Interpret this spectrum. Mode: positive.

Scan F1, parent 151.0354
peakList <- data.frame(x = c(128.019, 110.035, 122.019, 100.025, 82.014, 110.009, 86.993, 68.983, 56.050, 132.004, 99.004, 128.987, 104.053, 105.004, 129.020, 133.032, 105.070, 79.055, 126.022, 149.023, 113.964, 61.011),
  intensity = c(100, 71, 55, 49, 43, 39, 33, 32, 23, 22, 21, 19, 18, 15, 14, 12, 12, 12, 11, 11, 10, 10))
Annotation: Low-mass fragments fit 79.055 C6H7+. No confident formula. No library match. It comes off at 83 s.

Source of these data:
Source: Mus musculus
Mass spectrometer: Q Exactive
Study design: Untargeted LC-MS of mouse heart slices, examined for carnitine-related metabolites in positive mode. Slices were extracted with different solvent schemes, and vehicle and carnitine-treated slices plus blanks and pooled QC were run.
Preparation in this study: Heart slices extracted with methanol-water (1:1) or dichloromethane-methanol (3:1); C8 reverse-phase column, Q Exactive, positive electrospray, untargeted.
Material: heart slices
Latitude and longitude as deposited: 35.19 N, 97.44 W
Method: C8 column, positive mode, Q Exactive
Extract: methanol-water (1:1)
Project: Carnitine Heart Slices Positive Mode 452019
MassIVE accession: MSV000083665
